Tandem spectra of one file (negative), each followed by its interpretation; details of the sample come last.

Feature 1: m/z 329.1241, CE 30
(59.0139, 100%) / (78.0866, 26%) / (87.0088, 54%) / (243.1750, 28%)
Best ion formula, uncertain: C15H21O8-. The spectrum may be mixed. Observed at 0.2 min.
Assigned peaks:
87.0088 C3H3O3-
59.0139 C2H3O2-

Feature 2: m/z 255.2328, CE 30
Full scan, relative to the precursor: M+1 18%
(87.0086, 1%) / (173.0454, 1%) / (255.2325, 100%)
Best ion formula, uncertain: C16H31O2-. A better scan would help confirm this. Observed at 0.2 min.

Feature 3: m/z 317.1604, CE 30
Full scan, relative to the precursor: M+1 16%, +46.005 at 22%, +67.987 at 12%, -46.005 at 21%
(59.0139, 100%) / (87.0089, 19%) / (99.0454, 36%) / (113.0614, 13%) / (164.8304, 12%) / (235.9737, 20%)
Best ion formula, uncertain: C15H25O7-. Observed at 0.2 min.
Assigned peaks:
113.0614 C6H9O2-
99.0454 C5H7O2-
87.0089 C3H3O3-
59.0139 C2H3O2-

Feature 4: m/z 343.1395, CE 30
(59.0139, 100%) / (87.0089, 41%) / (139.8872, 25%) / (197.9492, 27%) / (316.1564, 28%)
Best ion formula, uncertain: C16H23O8-. The spectrum may be mixed. Observed at 0.2 min.
Assigned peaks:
87.0089 C3H3O3-
59.0139 C2H3O2-

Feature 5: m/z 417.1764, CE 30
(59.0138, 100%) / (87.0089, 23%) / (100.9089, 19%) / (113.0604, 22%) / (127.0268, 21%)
Composition C19H29O10-; not identified further. A better scan would help confirm this. The spectrum may be mixed. Observed at 0.2 min.
Assigned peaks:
113.0604 C6H9O2-
87.0089 C3H3O3-
59.0138 C2H3O2-

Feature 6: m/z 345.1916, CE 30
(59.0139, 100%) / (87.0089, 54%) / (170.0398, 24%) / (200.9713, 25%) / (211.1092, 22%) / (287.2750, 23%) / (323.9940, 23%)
Composition C17H29O7-; not identified further. A better scan would help confirm this. The spectrum may be mixed. Observed at 0.2 min.
Assigned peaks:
87.0089 C3H3O3-
59.0139 C2H3O2-

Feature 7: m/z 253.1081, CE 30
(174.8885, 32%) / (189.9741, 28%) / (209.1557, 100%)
Best ion formula, uncertain: C13H17O5-. Another ion of the same compound would help confirm this. The spectrum may be mixed. Observed at 0.2 min.

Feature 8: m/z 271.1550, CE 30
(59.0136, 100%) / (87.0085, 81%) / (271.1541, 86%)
Best ion formula, uncertain: C14H23O5-. The spectrum may be mixed. Observed at 0.2 min.
Assigned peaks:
271.1541 C14H23O5- precursor
87.0085 C3H3O3-
59.0136 C2H3O2-

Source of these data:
Species: Caenorhabditis elegans
Mass spectrometer: Thermo Orbitrap ID-X Tribrid
Sample metadata: genotype: osm-8(dr170) ptr-23(dr180) double mutant; material: whole worms (day 1 adults); method: negative mode lipidomics, C18; time: day 1 adult; medium: NGM plates with OP50, 51 mM NaCl; sample source: C.Elegans tissue
Data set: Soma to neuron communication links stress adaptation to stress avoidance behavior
